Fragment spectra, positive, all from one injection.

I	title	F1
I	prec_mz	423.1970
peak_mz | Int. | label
389.1695 | 0.38 | 
341.1489 | 0.25 | 
339.1585 | 0.15 | 
305.1513 | 0.28 | C16H21N2O4+
293.1172 | 0.14 | 
285.1454 | 0.23 | C13H21N2O5+
275.1337 | 0.30 | 
267.1341 | 0.24 | 
264.1212 | 0.45 | C14H18NO4+
263.1398 | 0.20 | C14H19N2O3+
261.1471 | 0.16 | C16H21O3+
249.1606 | 0.19 | C14H21N2O2+
246.0954 | 0.15 | C10H16NO6+
243.1337 | 0.58 | C11H19N2O4+
240.1352 | 0.16 | 
239.1385 | 0.94 | C12H19N2O3+
232.1174 | 0.28 | C10H18NO5+
215.1334 | 0.15 | 
213.1248 | 0.25 | 
197.1272 | 0.45 | C10H17N2O2+
196.0951 | 0.18 | C10H14NO3+
193.1313 | 0.29 | 
182.0789 | 0.15 | 
165.0563 | 0.17 | 
162.0898 | 0.14 | C10H12NO+
144.0661 | 0.43 | C6H10NO3+
136.0749 | 0.81 | C8H10NO+
132.1014 | 0.46 | C6H14NO2+
126.0543 | 1.00 | C6H8NO2+
116.0718 | 0.19 | 
112.0763 | 0.61 | C6H10NO+
102.0544 | 0.18 | C4H8NO2+
98.0598 | 0.14 | C5H8NO+
86.0958 | 0.35 | C5H12N+
84.0803 | 0.21 | C5H10N+
70.0662 | 0.29 | C4H8N+
$$$$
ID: Ion C17H31N2O10+, likely [M+H]+ of C17H30N2O10; structure open. A better scan would help confirm this. Confidence 0.72. Retention time: 129 s.
Structure candidates for C17H30N2O10 [M+H]+, most likely first: N-Fructosyl isoleucylglutamate, CCC(C)C(NCC1(O)OCC(O)C(O)C1O)C(=O)NC(CCC(=O)O)C(=O)O (0.12) | something else (0.88)

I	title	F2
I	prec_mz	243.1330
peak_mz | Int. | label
241.0281 | 0.06 | 
198.1350 | 0.10 | 
197.1270 | 0.20 | C10H17N2O2+
182.9697 | 0.12 | 
169.1349 | 0.11 | 
167.9875 | 0.06 | 
165.1143 | 0.07 | 
162.0980 | 0.09 | 
160.9896 | 0.07 | 
156.0753 | 0.11 | 
154.0768 | 0.06 | 
153.0694 | 0.06 | 
152.1071 | 0.06 | C9H14NO+
144.0849 | 0.10 | 
141.0681 | 0.07 | 
136.0560 | 0.11 | 
132.1021 | 0.16 | C6H14NO2+
130.0869 | 0.16 | C6H12NO2+
129.0664 | 0.09 | C5H9N2O2+
120.0804 | 0.13 | C8H10N+
116.9875 | 0.09 | 
112.1148 | 0.06 | 
112.0915 | 0.07 | 
102.9693 | 0.09 | 
101.0074 | 0.08 | 
100.9742 | 0.06 | 
99.9797 | 0.08 | 
98.9752 | 0.28 | 
93.0463 | 0.09 | 
91.0570 | 0.07 | 
86.0968 | 1.00 | C5H12N+
84.0448 | 0.88 | C4H6NO+
82.0654 | 0.06 | C5H8N+
77.0405 | 0.06 | 
74.0591 | 0.06 | C3H8NO+
70.0661 | 0.13 | C4H8N+
$$$$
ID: Ion C11H19N2O4+, likely [M+H]+ of C11H18N2O4; structure open. Likely class: Carboxylic acids and derivatives. Confidence 0.74. Retention time: 130 s.
Structure candidates for C11H18N2O4 [M+H]+, most likely first: Pyroglutamylleucine, CC(C)CC(NC(=O)C1CCC(=O)N1)C(=O)O (0.15) | PyroglutamylIsoleucine, CCC(C)C(NC(=O)C1CCC(=O)N1)C(=O)O (0.03) | something else (0.82)

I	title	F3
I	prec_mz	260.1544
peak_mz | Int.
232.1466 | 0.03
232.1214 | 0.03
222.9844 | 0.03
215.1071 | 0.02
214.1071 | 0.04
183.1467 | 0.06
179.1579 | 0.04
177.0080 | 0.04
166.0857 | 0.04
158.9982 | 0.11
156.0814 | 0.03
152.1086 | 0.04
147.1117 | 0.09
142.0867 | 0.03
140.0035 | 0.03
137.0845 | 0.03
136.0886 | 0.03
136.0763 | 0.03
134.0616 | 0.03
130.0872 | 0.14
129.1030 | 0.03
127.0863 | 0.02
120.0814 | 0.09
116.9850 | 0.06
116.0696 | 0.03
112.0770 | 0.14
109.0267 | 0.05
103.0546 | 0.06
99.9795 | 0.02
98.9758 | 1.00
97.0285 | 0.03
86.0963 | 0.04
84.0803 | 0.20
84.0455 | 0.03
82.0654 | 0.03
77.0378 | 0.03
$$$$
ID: Unassigned. Retention time: 132 s.

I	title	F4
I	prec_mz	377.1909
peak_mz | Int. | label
377.1913 | 0.03 | C16H29N2O8+ (precursor)
359.1834 | 0.03 | 
342.1737 | 0.07 | 
341.1698 | 0.52 | C16H25N2O6+
323.1605 | 0.02 | 
295.1656 | 0.02 | 
258.1516 | 0.05 | 
257.1487 | 0.46 | C12H21N2O4+
256.9650 | 0.03 | 
244.1168 | 0.03 | 
233.1240 | 0.04 | 
232.1171 | 0.41 | C10H18NO5+
227.1392 | 0.02 | 
224.0926 | 0.05 | 
216.1422 | 0.05 | 
215.1384 | 0.55 | C10H19N2O3+
215.1114 | 0.02 | 
214.1069 | 0.18 | C10H16NO4+
211.1440 | 0.04 | 
198.1116 | 0.02 | 
196.0970 | 0.14 | C10H14NO3+
178.0866 | 0.07 | C10H12NO2+
169.1333 | 0.02 | 
167.1167 | 0.03 | 
166.0843 | 0.02 | 
148.0769 | 0.02 | 
142.0863 | 0.13 | C7H12NO2+
136.0755 | 0.11 | C8H10NO+
127.0388 | 0.02 | 
113.0781 | 0.07 | 
112.0754 | 1.00 | C6H10NO+
110.0605 | 0.03 | 
85.0293 | 0.03 | 
84.0813 | 0.09 | C5H10N+
81.0343 | 0.03 | 
70.0661 | 0.15 | C4H8N+
$$$$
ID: Ion C16H29N2O8+, likely [M+H]+ of C16H28N2O8; structure open. Confidence 0.74. Retention time: 134 s.

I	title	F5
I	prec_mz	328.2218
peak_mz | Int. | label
233.1742 | 0.02 | 
232.1725 | 0.03 | 
231.1695 | 0.11 | C11H23N2O3+
230.1545 | 0.07 | C15H20NO+
229.1545 | 0.37 | C11H21N2O3+
221.0898 | 0.03 | 
216.1418 | 0.03 | 
215.1382 | 0.17 | C10H19N2O3+
211.1448 | 0.06 | C11H19N2O2+
198.1326 | 0.04 | 
198.0882 | 0.03 | 
197.1258 | 0.13 | 
185.1640 | 0.02 | 
184.1524 | 0.05 | 
183.1481 | 0.42 | C10H19N2O+
173.1277 | 0.02 | 
170.1368 | 0.09 | 
169.1328 | 1.00 | C9H17N2O+
165.0566 | 0.03 | 
161.0768 | 0.01 | 
156.0768 | 0.03 | 
147.1212 | 0.02 | 
136.0753 | 0.14 | C8H10NO+
130.0862 | 0.03 | 
128.0711 | 0.02 | 
126.0538 | 0.02 | 
120.0807 | 0.26 | C8H10N+
116.0706 | 0.02 | 
109.0659 | 0.02 | 
107.0489 | 0.04 | 
100.0778 | 0.02 | 
91.0543 | 0.02 | 
86.0966 | 0.14 | C5H12N+
72.0817 | 0.08 | C4H10N+
71.0682 | 0.02 | 
70.0661 | 0.59 | C4H8N+
$$$$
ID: Best ion formula, uncertain: C16H30N3O4+. Confidence 0.80. Retention time: 136 s.
Structure candidates for C16H29N3O4 [M+H]+, most likely first: CCC(C)C(NC(=O)C1CCCN1C(=O)C(N)C(C)C)C(=O)O (0.13) | Diprotin B, CC(C)CC(NC(=O)C1CCCN1C(=O)C(N)C(C)C)C(=O)O (0.11) | Ile-Pro-Val, CCC(C)C(N)C(=O)N1CCCC1C(=O)NC(C(=O)O)C(C)C (0.08) | something else (0.68)

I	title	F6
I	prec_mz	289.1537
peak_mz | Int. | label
289.1539 | 0.03 | C16H21N2O3+ (precursor)
272.0895 | 0.03 | 
216.1020 | 0.04 | 
212.0713 | 0.01 | 
211.1423 | 0.05 | 
210.0883 | 0.03 | 
193.1069 | 0.06 | 
192.1009 | 0.84 | C11H14NO2+
183.1479 | 0.03 | 
180.0809 | 0.04 | 
170.0972 | 0.07 | C12H12N+
168.0818 | 0.03 | 
164.1050 | 0.02 | 
157.0853 | 0.01 | 
156.0787 | 0.01 | 
147.0997 | 0.08 | 
146.0961 | 1.00 | C10H12N+
144.0787 | 0.02 | 
141.0930 | 0.02 | 
131.0754 | 0.01 | 
131.0486 | 0.02 | 
130.0663 | 0.02 | 
129.0682 | 0.03 | 
128.0632 | 0.02 | 
121.0859 | 0.02 | 
120.0804 | 0.16 | C8H10N+
118.0634 | 0.04 | 
116.0698 | 0.01 | 
107.0492 | 0.03 | 
105.0733 | 0.02 | 
103.0537 | 0.01 | 
95.0862 | 0.01 | 
93.0461 | 0.02 | 
86.0986 | 0.01 | 
72.0447 | 0.01 | 
70.0657 | 0.15 | C4H8N+
$$$$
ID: Ion C16H21N2O3+, likely [M+H]+ of C16H20N2O3; structure open. A better scan would help confirm this. Confidence 0.79. Retention time: 144 s.

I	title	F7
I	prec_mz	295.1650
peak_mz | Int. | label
286.1481 | 0.02 | 
276.1679 | 0.09 | 
272.1769 | 0.03 | 
241.1314 | 0.03 | 
229.1521 | 0.03 | 
223.1167 | 0.02 | 
183.1473 | 0.02 | 
175.1189 | 0.04 | 
173.9595 | 0.03 | 
173.1290 | 0.12 | C8H17N2O2+
165.0536 | 0.02 | 
162.1121 | 0.02 | 
162.0913 | 0.02 | 
158.0921 | 0.02 | 
148.0736 | 0.02 | 
138.1241 | 0.02 | 
137.0788 | 0.15 | 
136.9302 | 0.02 | 
136.0750 | 1.00 | C8H10NO+
132.1040 | 0.02 | 
128.1075 | 0.02 | 
120.0827 | 0.03 | 
119.0843 | 0.02 | 
119.0485 | 0.14 | C8H7O+
118.0660 | 0.02 | 
114.1089 | 0.02 | 
112.0856 | 0.02 | 
107.0482 | 0.02 | 
98.9766 | 0.02 | 
98.0603 | 0.02 | 
95.0494 | 0.02 | 
91.0552 | 0.15 | C7H7+
89.0612 | 0.02 | 
86.0973 | 0.10 | C5H12N+
84.0807 | 0.02 | 
70.0644 | 0.03 | 
$$$$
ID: [M+H]+ of C15H22N2O4; probably H-Tyr-Leu-OH, CC(C)CC(NC(=O)C(N)Cc1ccc(O)cc1)C(=O)O or a near isomer. Likely class: Carboxylic acids and derivatives. Confidence 0.90. Retention time: 146 s.
Structure candidates for C15H22N2O4 [M+H]+, most likely first: H-Tyr-Leu-OH, CC(C)CC(NC(=O)C(N)Cc1ccc(O)cc1)C(=O)O (0.38) | H-Tyr-Ile-OH, CCC(C)C(NC(=O)C(N)Cc1ccc(O)cc1)C(=O)O (0.09) | something else (0.53)

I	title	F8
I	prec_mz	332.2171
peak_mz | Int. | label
329.1522 | 0.02 | 
287.1448 | 0.02 | 
241.1087 | 0.05 | 
240.1012 | 0.07 | 
239.1742 | 0.02 | 
239.1426 | 0.02 | 
209.0992 | 0.02 | 
208.0179 | 0.02 | 
204.0800 | 0.04 | 
202.1270 | 0.02 | 
199.0962 | 0.04 | C10H15O4+
198.0915 | 0.04 | 
192.0996 | 0.03 | 
185.0767 | 0.03 | 
175.0924 | 0.03 | 
174.1323 | 0.07 | 
173.1275 | 1.00 | C8H17N2O2+
173.0462 | 0.03 | 
172.0816 | 0.03 | 
168.0605 | 0.02 | 
156.1041 | 0.02 | 
152.0539 | 0.03 | 
144.1025 | 0.02 | 
137.0825 | 0.02 | 
136.0770 | 0.02 | 
134.0715 | 0.04 | 
132.1029 | 0.07 | C6H14NO2+
128.1065 | 0.16 | C7H14NO+
110.0720 | 0.04 | 
105.0630 | 0.02 | 
96.0788 | 0.02 | 
90.0547 | 0.02 | 
87.0579 | 0.02 | 
87.0065 | 0.03 | 
86.0973 | 0.46 | C5H12N+
84.0818 | 0.02 | 
$$$$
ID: Best ion formula, uncertain: C15H30N3O5+. Confidence 0.68. Retention time: 153 s.
Structure candidates for C15H29N3O5 [M+H]+, most likely first: Ser-Leu-Leu, CC(C)CC(NC(=O)C(CC(C)C)NC(=O)C(N)CO)C(=O)O (0.15) | Ser-Ile-Ile, CCC(C)C(NC(=O)C(NC(=O)C(N)CO)C(C)CC)C(=O)O (0.04) | Thr-Val-Leu, CC(C)CC(NC(=O)C(NC(=O)C(N)C(C)O)C(C)C)C(=O)O (0.04) | Ser-Ile-Leu, CCC(C)C(NC(=O)C(N)CO)C(=O)NC(CC(C)C)C(=O)O (0.04) | Ser-Leu-Ile, CCC(C)C(NC(=O)C(CC(C)C)NC(=O)C(N)CO)C(=O)O (0.03) | something else (0.70)

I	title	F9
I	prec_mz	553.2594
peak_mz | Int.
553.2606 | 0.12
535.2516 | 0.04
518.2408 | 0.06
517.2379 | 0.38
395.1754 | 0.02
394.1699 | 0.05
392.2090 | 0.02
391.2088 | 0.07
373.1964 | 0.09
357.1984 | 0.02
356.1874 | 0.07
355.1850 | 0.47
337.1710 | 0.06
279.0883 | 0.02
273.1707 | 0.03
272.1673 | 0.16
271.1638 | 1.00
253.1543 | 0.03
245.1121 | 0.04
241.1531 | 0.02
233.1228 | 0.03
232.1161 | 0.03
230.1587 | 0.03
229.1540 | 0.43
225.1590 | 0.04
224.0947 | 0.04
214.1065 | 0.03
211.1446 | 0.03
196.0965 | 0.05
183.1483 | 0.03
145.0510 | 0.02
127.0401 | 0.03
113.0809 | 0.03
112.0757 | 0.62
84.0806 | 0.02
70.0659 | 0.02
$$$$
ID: Mass differences fit 2 H2O to 517.2379, C12H20O10 to 229.1540. Retention time: 155 s.

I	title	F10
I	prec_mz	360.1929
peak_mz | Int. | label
360.1895 | 0.10 | C19H26N3O4+ (precursor)
264.1404 | 0.11 | 
263.1389 | 0.26 | C14H19N2O3+
245.1293 | 0.18 | C14H17N2O2+
229.1535 | 0.15 | C11H21N2O3+
218.1384 | 0.12 | 
217.1325 | 1.00 | C13H17N2O+
215.1384 | 0.31 | C10H19N2O3+
213.1254 | 0.15 | 
211.1466 | 0.12 | C16H19+
202.1290 | 0.09 | 
201.1250 | 0.35 | 
201.1031 | 0.20 | C12H13N2O+
197.1306 | 0.17 | C15H17+
188.0699 | 0.11 | C11H10NO2+
187.1027 | 0.09 | 
185.1644 | 0.14 | C10H21N2O+
184.0996 | 0.09 | 
183.1484 | 0.13 | C10H19N2O+
183.1103 | 0.11 | 
158.0607 | 0.20 | C10H8NO+
156.0805 | 0.15 | C11H10N+
155.1169 | 0.09 | C8H15N2O+
153.1020 | 0.09 | C8H13N2O+
148.0628 | 0.15 | 
132.1037 | 0.17 | 
129.1021 | 0.16 | C6H13N2O+
129.0667 | 0.12 | C5H9N2O2+
120.0801 | 0.52 | C8H10N+
116.0707 | 0.36 | C5H10NO2+
112.0761 | 0.11 | C6H10NO+
104.0517 | 0.12 | 
96.0812 | 0.14 | C6H10N+
86.0963 | 0.49 | C5H12N+
84.0804 | 0.12 | C5H10N+
70.0666 | 0.60 | 
$$$$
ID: Best ion formula, uncertain: C19H26N3O4+. Confidence 0.68. Retention time: 158 s.
Structure candidates for C19H25N3O4 [M+H]+, most likely first: Pro-Phe-Pro, O=C(NC(Cc1ccccc1)C(=O)N1CCCC1C(=O)O)C1CCCN1 (0.48) | Phe-Pro-Pro, NC(Cc1ccccc1)C(=O)N1CCCC1C(=O)N1CCCC1C(=O)O (0.05) | something else (0.47)

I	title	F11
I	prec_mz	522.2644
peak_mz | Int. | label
402.2263 | 0.40 | 
342.2466 | 0.14 | 
311.1983 | 0.15 | 
289.1359 | 0.13 | 
263.1768 | 0.18 | 
263.1430 | 0.11 | C19H19O+
259.1422 | 0.13 | C15H19N2O2+
255.1694 | 0.74 | C13H23N2O3+
248.1287 | 0.15 | C14H18NO3+
247.1270 | 0.25 | C10H19N2O5+
245.1287 | 0.12 | C14H17N2O2+
232.1160 | 0.15 | C10H18NO5+
230.1371 | 0.30 | C11H20NO4+
229.1536 | 0.12 | C11H21N2O3+
228.1783 | 0.13 | 
227.1763 | 0.82 | C12H23N2O2+
227.1009 | 0.28 | C10H15N2O4+
215.1378 | 0.12 | C10H19N2O3+
213.1598 | 0.30 | C11H21N2O2+
213.1236 | 0.15 | C10H17N2O3+
212.1304 | 0.11 | 
211.1468 | 0.16 | C16H19+
199.1781 | 0.12 | 
199.1048 | 0.15 | 
198.1102 | 0.16 | 
185.1643 | 0.30 | C10H21N2O+
166.0860 | 0.15 | C9H12NO2+
148.0616 | 0.18 | 
138.0551 | 0.12 | C7H8NO2+
136.0781 | 0.20 | 
129.1094 | 0.12 | 
128.1060 | 1.00 | C7H14NO+
120.0791 | 0.20 | 
114.0936 | 0.23 | 
112.0771 | 0.18 | 
86.0960 | 0.39 | C5H12N+
$$$$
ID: Ion C22H40N3O11+, likely [M+H]+ of C22H39N3O11; structure open. Confidence 0.77. Retention time: 163 s.

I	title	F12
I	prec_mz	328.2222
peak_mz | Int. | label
328.2239 | 0.06 | C16H30N3O4+ (precursor)
298.1087 | 0.16 | 
286.1403 | 0.24 | 
266.0817 | 0.10 | 
241.1565 | 0.11 | 
240.1008 | 0.20 | 
231.1704 | 0.20 | C11H23N2O3+
229.1550 | 0.26 | C11H21N2O3+
215.1405 | 0.09 | 
211.1403 | 0.10 | 
210.0730 | 0.08 | 
200.0728 | 0.07 | 
199.0973 | 0.07 | C10H15O4+
198.0908 | 0.46 | 
197.1269 | 0.22 | C10H17N2O2+
183.1483 | 0.56 | C10H19N2O+
171.0777 | 0.15 | 
170.1167 | 0.10 | C9H16NO2+
170.0782 | 0.08 | 
169.1331 | 0.77 | C9H17N2O+
168.0667 | 0.08 | 
158.0964 | 0.18 | C11H12N+
150.0613 | 0.07 | 
141.1031 | 0.08 | C7H13N2O+
140.0979 | 0.08 | 
138.0866 | 0.09 | C3H12N3O3+
136.0751 | 0.43 | C8H10NO+
129.1023 | 0.15 | C6H13N2O+
120.0805 | 1.00 | C8H10N+
120.0541 | 0.12 | C6H6N3+
118.0641 | 0.08 | C8H8N+
114.0539 | 0.08 | C5H8NO2+
112.0754 | 0.09 | C6H10NO+
86.0959 | 0.18 | C5H12N+
84.0460 | 0.10 | 
70.0663 | 0.81 | C4H8N+
$$$$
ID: Best ion formula, uncertain: C16H30N3O4+. Confidence 0.53. Retention time: 163 s.
Structure candidates for C16H29N3O4 [M+H]+, most likely first: Diprotin B, CC(C)CC(NC(=O)C1CCCN1C(=O)C(N)C(C)C)C(=O)O (0.14) | CCC(C)C(NC(=O)C1CCCN1C(=O)C(N)C(C)C)C(=O)O (0.06) | Pro-Val-Ile, CCC(C)C(NC(=O)C(NC(=O)C1CCCN1)C(C)C)C(=O)O (0.06) | something else (0.74)

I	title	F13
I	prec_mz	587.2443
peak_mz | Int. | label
569.2366 | 0.08 | C26H37N2O12+
552.2242 | 0.15 | 
551.2242 | 0.34 | C26H35N2O11+
425.1969 | 0.07 | C25H29O6+
407.1841 | 0.07 | 
394.1705 | 0.10 | C16H28NO10+
390.1756 | 0.06 | 
389.1711 | 0.35 | 
380.1494 | 0.07 | 
345.1674 | 0.06 | 
326.1733 | 0.11 | C20H24NO3+
307.1308 | 0.07 | C20H19O3+
306.1520 | 0.23 | 
305.1493 | 1.00 | C16H21N2O4+
302.1743 | 0.09 | C18H24NO3+
280.1137 | 0.06 | 
275.1381 | 0.09 | C15H19N2O3+
264.1422 | 0.15 | 
263.1381 | 0.54 | C14H19N2O3+
245.1849 | 0.08 | C12H25N2O3+
232.1169 | 0.09 | C10H18NO5+
197.1298 | 0.19 | 
196.0984 | 0.13 | 
183.1501 | 0.13 | C10H19N2O+
178.0871 | 0.17 | C10H12NO2+
169.1341 | 0.14 | C9H17N2O+
166.0858 | 0.10 | C9H12NO2+
162.0909 | 0.06 | C10H12NO+
142.0913 | 0.06 | 
136.0771 | 0.09 | 
132.1017 | 0.10 | C6H14NO2+
118.0857 | 0.07 | C5H12NO2+
112.0751 | 0.59 | C6H10NO+
86.0976 | 0.10 | 
84.0806 | 0.06 | C5H10N+
70.0654 | 0.10 | C4H8N+
$$$$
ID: Best ion formula, uncertain: C26H39N2O13+. Confidence 0.52. Retention time: 167 s.
Structure candidates for C26H38N2O13 [M+H]+, most likely first: O=C(O)C(Cc1ccccc1)NC(=O)C1CCCN1CC1(O)OC(CO)C(OC2OC(CO)C(O)C(O)C2O)C1O (in silico) (0.10) | something else (0.90)

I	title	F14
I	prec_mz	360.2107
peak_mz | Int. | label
257.1496 | 0.19 | C12H21N2O4+
256.9667 | 0.07 | 
245.1321 | 0.06 | 
243.1312 | 0.07 | 
217.1342 | 0.19 | C13H17N2O+
216.1439 | 0.07 | 
215.1385 | 0.68 | C10H19N2O3+
214.1411 | 0.08 | 
213.1234 | 0.12 | C10H17N2O3+
212.0712 | 0.07 | 
202.1257 | 0.17 | 
201.1222 | 1.00 | C9H17N2O3+
197.1275 | 0.39 | C10H17N2O2+
183.1126 | 0.30 | C9H15N2O2+
169.1341 | 0.07 | C9H17N2O+
162.9931 | 0.06 | 
158.0957 | 0.07 | C11H12N+
158.0621 | 0.12 | 
156.1011 | 0.06 | C8H14NO2+
155.1171 | 0.07 | C8H15N2O+
153.1039 | 0.11 | 
132.1047 | 0.07 | 
129.0650 | 0.25 | C5H9N2O2+
128.1078 | 0.06 | C7H14NO+
120.0805 | 0.18 | C8H10N+
118.0858 | 0.08 | C5H12NO2+
116.0717 | 0.08 | 
112.0766 | 0.19 | C6H10NO+
112.0546 | 0.07 | 
102.0553 | 0.15 | C4H8NO2+
87.1021 | 0.07 | 
86.0971 | 0.77 | C5H12N+
84.0842 | 0.07 | 
84.0443 | 0.19 | C4H6NO+
72.0823 | 0.07 | 
70.0655 | 0.21 | C4H8N+
$$$$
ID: Ion C16H30N3O6+, likely [M+H]+ of C16H29N3O6; structure open. A better scan would help confirm this. Confidence 0.91. Retention time: 168 s.
Structure candidates for C16H29N3O6 [M+H]+, most likely first: Glu-Val-Leu, CC(C)CC(NC(=O)C(NC(=O)C(N)CCC(=O)O)C(C)C)C(=O)O (0.10) | Glu-Leu-Val, CC(C)CC(NC(=O)C(N)CCC(=O)O)C(=O)NC(C(=O)O)C(C)C (0.08) | Glu-Val-Ile, CCC(C)C(NC(=O)C(NC(=O)C(N)CCC(=O)O)C(C)C)C(=O)O (0.04) | Glu-Ile-Val, CCC(C)C(NC(=O)C(N)CCC(=O)O)C(=O)NC(C(=O)O)C(C)C (0.03) | something else (0.75)

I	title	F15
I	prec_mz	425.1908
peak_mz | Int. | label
407.1808 | 0.02 | 
390.1729 | 0.08 | 
389.1693 | 0.40 | C20H25N2O6+
371.1566 | 0.03 | 
343.1641 | 0.02 | 
341.1486 | 0.02 | 
306.1528 | 0.06 | 
305.1482 | 0.44 | C16H21N2O4+
292.1173 | 0.02 | 
275.1402 | 0.01 | 
264.1425 | 0.03 | 
263.1380 | 0.25 | C14H19N2O3+
259.1430 | 0.04 | 
244.0960 | 0.02 | 
233.1194 | 0.04 | 
232.1173 | 0.34 | C10H18NO5+
224.0915 | 0.05 | C11H14NO4+
215.1116 | 0.04 | 
214.1063 | 0.20 | C10H16NO4+
208.0961 | 0.03 | 
196.0963 | 0.12 | C10H14NO3+
178.0862 | 0.05 | C10H12NO2+
166.0862 | 0.03 | 
162.0907 | 0.04 | 
160.0751 | 0.02 | 
150.0906 | 0.01 | 
148.0737 | 0.01 | 
142.0861 | 0.08 | C7H12NO2+
136.0750 | 0.02 | 
127.0384 | 0.02 | 
120.0804 | 0.04 | 
113.0782 | 0.08 | 
112.0754 | 1.00 | C6H10NO+
84.0808 | 0.09 | C5H10N+
81.0341 | 0.02 | 
70.0661 | 0.10 | C4H8N+
$$$$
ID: Ion C20H29N2O8+, likely [M+H]+ of C20H28N2O8; structure open. Likely class: Carboxylic acids and derivatives. Confidence 0.75. Retention time: 169 s.
Structure candidates for C20H28N2O8 [M+H]+, most likely first: O=C(O)C(Cc1ccccc1)NC(=O)C1CCCN1CC1(O)OC(CO)C(O)C1O (in silico) (0.09) | O=C(O)C(Cc1ccccc1)NC(=O)C1CCCN1CC(=O)C(O)C(O)C(O)CO (in silico) (0.06) | something else (0.85)

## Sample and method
Instrument: impact
Preparation in this study: Cultures disrupted, extracted with 1:1 ethyl acetate/methanol, dried, resuspended in methanol with glycocholic acid; Bruker Maxis II qTOF, C18 column, 9 min water-acetonitrile gradient, positive ESI data-dependent MS/MS.
Setting: static 24-well plate, 37 C
Medium: Cordwell artificial sputum medium
Run type: medium control
Time: 72 h
Dataset: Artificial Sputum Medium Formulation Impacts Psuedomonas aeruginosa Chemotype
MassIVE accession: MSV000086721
